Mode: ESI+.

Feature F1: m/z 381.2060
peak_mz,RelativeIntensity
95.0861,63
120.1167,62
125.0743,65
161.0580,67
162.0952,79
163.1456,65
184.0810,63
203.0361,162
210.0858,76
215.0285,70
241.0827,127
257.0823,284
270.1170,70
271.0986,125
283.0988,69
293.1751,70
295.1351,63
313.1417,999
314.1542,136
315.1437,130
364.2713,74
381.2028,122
Tentative composition C24H29O4+. (p = 0.63). It comes off at 584 s.
Peak assignments: 381.2028 C24H29O4+ (precursor); 313.1417 C19H21O4+ (C5H8 lost); 293.1751 C17H25O4+ (C7H4 lost); 95.0861 C7H11+

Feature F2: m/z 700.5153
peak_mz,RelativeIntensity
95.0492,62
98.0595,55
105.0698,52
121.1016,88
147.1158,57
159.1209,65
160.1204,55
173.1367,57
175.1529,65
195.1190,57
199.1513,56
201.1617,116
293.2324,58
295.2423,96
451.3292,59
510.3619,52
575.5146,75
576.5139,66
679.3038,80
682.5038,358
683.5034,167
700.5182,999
Precursor loses H2O to 682.5038. Low-mass fragments fit 121.1016 C9H13+, 105.0698 C8H9+, 95.0492 C6H7O+. It comes off at 576 s.

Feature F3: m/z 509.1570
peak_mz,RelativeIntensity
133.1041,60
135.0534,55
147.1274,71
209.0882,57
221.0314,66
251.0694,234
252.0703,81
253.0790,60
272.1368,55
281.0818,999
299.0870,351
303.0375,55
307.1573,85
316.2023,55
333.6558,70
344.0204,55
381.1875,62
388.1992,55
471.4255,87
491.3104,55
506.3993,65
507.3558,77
Ion formula C29H26NaO7+; adduct and structure open. This scan alone may not settle the call. It comes off at 580 s.

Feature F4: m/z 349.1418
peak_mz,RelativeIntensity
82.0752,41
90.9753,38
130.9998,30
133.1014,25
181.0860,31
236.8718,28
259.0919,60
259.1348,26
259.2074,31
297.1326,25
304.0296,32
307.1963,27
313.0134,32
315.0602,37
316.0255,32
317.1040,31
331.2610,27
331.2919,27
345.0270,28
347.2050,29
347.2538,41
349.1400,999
Tentative composition C20H22NaO4+. This scan alone may not settle the call. It comes off at 585 s.

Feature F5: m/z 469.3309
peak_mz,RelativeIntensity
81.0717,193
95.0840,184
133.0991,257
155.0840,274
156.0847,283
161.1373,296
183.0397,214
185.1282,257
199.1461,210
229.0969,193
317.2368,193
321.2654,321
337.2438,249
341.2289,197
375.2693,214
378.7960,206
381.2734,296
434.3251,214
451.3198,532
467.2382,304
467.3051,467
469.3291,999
Ion formula C30H45O4+; adduct and structure open. Much of the strong signal is not assigned to this ion. It comes off at 578 s.

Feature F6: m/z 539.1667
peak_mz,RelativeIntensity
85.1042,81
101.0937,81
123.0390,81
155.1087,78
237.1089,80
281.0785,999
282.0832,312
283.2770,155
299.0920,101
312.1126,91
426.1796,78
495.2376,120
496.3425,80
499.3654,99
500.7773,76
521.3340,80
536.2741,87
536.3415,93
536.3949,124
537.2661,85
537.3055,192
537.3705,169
Tentative composition C30H28NaO8+. (p = 0.79). It comes off at 578 s.
Peak assignments: 299.0920 C17H15O5+; 281.0785 C15H14NaO4+; 237.1089 C11H18NaO4+

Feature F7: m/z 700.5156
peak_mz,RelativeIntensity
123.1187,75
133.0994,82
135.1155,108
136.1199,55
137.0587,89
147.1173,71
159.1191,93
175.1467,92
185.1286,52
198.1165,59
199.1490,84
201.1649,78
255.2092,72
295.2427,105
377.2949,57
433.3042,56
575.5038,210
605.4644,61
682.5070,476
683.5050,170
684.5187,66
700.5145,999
Ion formula C42H70NO7+; adduct and structure open. It comes off at 575 s.

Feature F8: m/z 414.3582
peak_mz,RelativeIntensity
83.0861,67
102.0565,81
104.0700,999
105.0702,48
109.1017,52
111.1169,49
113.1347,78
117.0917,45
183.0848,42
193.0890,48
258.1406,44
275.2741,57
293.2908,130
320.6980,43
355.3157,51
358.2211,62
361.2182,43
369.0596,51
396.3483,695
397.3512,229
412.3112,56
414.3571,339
Ion formula C24H48NO4+; adduct and structure open. This scan alone may not settle the call. (p = 0.96). It comes off at 579 s.
Peak assignments: 414.3571 C24H48NO4+ (precursor); 396.3483 C24H46NO3+ (H2O lost); 117.0917 C6H13O2+; 111.1169 C8H15+; 109.1017 C8H13+; 105.0702 C8H9+; 104.0700 C4H10NO2+; 83.0861 C6H11+

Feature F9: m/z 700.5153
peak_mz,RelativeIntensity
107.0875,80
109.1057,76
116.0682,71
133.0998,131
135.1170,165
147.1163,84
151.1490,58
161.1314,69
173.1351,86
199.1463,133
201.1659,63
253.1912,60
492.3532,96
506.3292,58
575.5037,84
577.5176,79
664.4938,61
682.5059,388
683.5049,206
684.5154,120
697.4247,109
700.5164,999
Tentative composition C42H70NO7+. It comes off at 574 s.

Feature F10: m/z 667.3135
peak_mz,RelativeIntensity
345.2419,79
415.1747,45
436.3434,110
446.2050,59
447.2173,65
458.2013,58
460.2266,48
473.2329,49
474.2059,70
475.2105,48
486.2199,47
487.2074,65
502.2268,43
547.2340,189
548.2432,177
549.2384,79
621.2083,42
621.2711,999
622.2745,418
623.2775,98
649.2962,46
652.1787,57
Tentative composition C38H43N4O7+. Likely class: Tetrapyrroles and derivatives. (p = 0.63). It comes off at 581 s.
Structure candidates for C38H42N4O7 [M+H]+, most likely first: 0.07 CCOC(=O)CC(O)=c1c(C)c2[nH]c1=CC1=NC(=CC3=NC(=CC4=NC(=C2)C(C)=C4CCC(=O)OC)C(CCC(=O)OC)=C3C)C(C)=C1C; 0.05 COC(=O)CCC1=C(C)C2=NC1=CC1=NC(=Cc3[nH]c(c(=C(C)O)c3C)=CC3=NC(=C2)C(CCC(=O)OC)=C3C)C(C)=C1CCC(=O)OC; 0.03 C=Cc1c2[nH]c(c1C)C=C1N=C(C(=C(O)C(=O)OC)C3=NC(=CC4=NC(=C2)C(C)=C4CC)C(C)=C3C(=O)OC)C(CCC(=O)OCC)C1C; 0.85 none of these
Peak assignments: 621.2711 C36H37N4O6+ (C2H6O lost); 549.2384 C34H33N2O5+ (C4H10N2O2 lost); 548.2432 C35H34NO5+ (C3H9N3O2 lost); 547.2340 C33H31N4O4+ (C5H12O3 lost); 502.2268 C36H28N3+ (C2H15NO7 lost); 486.2199 C37H28N+ (CH15N3O7 lost); 474.2059 C32H28NO3+ (C6H15N3O4 lost); 460.2266 C32H30NO2+; 446.2050 C26H28N3O4+; 345.2419 C22H33O3+

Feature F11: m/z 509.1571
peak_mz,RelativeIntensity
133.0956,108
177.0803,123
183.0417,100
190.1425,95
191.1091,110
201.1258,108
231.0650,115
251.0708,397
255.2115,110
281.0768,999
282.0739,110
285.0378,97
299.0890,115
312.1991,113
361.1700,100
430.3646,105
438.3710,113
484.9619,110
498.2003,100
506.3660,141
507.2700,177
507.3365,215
Likely formula C29H26O7 ([M+Na]+, ion C29H26NaO7+). This scan alone may not settle the call. (p = 0.86). It comes off at 579 s.
Peak assignments: 299.0890 C15H16NaO5+; 285.0378 C15H9O6+; 282.0739 C13H14O7+•; 281.0768 C15H14NaO4+; 251.0708 C16H11O3+; 231.0650 C13H11O4+; 183.0417 C10H8NaO2+

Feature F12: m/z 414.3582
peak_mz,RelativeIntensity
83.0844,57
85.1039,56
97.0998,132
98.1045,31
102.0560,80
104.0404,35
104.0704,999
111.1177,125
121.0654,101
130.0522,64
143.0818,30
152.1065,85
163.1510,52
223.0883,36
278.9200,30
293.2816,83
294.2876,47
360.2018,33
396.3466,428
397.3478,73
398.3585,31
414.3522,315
Ion formula C24H48NO4+; adduct and structure open. This scan alone may not settle the call. (p = 0.96). It comes off at 581 s.
Peak assignments: 414.3522 C24H48NO4+ (precursor); 396.3466 C24H46NO3+ (H2O lost); 152.1065 C9H14NO+; 121.0654 C8H9O+; 104.0704 C4H10NO2+; 83.0844 C6H11+

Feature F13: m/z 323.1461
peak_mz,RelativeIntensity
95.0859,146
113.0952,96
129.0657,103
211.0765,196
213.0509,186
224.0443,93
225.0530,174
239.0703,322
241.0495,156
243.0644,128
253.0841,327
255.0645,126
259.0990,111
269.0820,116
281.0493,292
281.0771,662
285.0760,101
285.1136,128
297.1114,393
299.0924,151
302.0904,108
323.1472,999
Low-mass fragments fit 129.0657 C5H9N2O2+, 95.0859 C7H11+. It comes off at 577 s.

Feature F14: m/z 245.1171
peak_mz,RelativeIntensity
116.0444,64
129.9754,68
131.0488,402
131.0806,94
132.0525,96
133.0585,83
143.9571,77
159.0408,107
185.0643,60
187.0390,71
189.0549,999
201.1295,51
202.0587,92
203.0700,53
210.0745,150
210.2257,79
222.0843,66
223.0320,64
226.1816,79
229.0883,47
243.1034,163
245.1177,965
Tentatively Osthole, COc1ccc2ccc(=O)oc2c1CC=C(C)C (C15H16O3, [M+H]+). Likely class: Coumarins and derivatives. (p = 0.57). It comes off at 574 s.
Structure candidates for C15H16O3 [M+H]+, most likely first: 0.57 Osthole, COc1ccc2ccc(=O)oc2c1CC=C(C)C; 0.43 none of these
Peak assignments: 245.1177 C15H17O3+ (precursor); 203.0700 C12H11O3+ (C3H6 lost); 189.0549 C11H9O3+ (C4H8 lost); 187.0390 C11H7O3+ (C4H10 lost); 131.0488 C9H7O+ (C6H10O2 lost)

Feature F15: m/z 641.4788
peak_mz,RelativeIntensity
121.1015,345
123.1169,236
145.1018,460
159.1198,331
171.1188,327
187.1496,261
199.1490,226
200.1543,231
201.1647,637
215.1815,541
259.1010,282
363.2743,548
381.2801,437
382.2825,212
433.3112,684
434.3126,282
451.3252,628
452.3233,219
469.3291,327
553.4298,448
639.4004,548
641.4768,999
Tentative composition C40H65O6+. It comes off at 573 s.

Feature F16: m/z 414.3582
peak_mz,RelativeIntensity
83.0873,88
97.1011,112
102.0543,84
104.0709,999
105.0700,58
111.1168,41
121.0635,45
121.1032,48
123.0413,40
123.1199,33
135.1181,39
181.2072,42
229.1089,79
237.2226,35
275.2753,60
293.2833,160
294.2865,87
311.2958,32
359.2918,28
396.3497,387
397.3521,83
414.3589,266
Tentative composition C24H48NO4+. This scan alone may not settle the call. (p = 0.81). It comes off at 579 s.
Peak assignments: 414.3589 C24H48NO4+ (precursor); 293.2833 C20H37O+ (C4H11NO3 lost); 111.1168 C8H15+; 105.0700 C8H9+; 104.0709 C4H10NO2+; 102.0543 C4H8NO2+; 97.1011 C7H13+

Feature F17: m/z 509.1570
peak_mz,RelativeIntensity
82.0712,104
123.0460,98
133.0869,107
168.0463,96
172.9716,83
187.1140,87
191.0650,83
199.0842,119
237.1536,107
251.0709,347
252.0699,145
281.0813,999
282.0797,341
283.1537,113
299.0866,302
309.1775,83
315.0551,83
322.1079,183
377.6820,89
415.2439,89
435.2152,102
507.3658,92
Ion formula C29H26NaO7+; adduct and structure open. This scan alone may not settle the call. It comes off at 583 s.

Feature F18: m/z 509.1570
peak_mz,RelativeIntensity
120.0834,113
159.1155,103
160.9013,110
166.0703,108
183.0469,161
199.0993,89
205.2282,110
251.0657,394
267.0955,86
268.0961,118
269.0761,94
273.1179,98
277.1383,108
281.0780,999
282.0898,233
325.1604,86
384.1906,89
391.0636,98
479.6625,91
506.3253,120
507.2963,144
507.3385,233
Ion formula C29H26NaO7+; adduct and structure open. This scan alone may not settle the call. It comes off at 578 s.

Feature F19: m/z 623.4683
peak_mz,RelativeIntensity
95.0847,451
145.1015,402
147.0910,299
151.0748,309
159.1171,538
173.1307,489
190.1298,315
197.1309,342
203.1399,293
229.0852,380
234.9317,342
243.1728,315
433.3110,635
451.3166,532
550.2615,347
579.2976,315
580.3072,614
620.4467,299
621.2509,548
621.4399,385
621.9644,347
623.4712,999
Tentative composition C40H63O5+. It comes off at 577 s.

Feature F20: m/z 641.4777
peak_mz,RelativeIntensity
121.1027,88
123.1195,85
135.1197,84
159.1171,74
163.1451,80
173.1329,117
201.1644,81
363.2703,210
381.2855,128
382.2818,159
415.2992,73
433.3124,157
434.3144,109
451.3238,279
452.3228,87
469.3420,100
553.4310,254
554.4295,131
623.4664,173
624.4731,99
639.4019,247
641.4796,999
Ion formula C40H65O6+; adduct and structure open. This scan alone may not settle the call. It comes off at 574 s.

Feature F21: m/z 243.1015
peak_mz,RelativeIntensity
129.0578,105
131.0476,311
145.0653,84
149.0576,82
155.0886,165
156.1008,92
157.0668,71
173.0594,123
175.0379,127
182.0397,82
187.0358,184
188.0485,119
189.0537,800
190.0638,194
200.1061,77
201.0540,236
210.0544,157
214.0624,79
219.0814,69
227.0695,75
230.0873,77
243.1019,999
Ion formula C15H15O3+; adduct and structure open. It comes off at 575 s.

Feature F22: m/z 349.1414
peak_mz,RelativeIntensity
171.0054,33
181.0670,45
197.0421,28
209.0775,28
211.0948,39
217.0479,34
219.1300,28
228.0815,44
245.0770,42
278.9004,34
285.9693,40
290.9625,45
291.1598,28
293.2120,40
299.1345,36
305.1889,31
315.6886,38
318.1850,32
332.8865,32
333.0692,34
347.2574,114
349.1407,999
Tentative composition C20H22NaO4+. This scan alone may not settle the call. It comes off at 584 s.

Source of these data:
Source: Citrus sinensis
Mass spectrometer: maXis 4G
Study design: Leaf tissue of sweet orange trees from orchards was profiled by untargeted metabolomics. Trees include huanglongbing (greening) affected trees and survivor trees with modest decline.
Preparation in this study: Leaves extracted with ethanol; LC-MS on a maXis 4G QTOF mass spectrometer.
Extract: ethanol
Material: leaf
Method: maXis 4G LC-MS
Data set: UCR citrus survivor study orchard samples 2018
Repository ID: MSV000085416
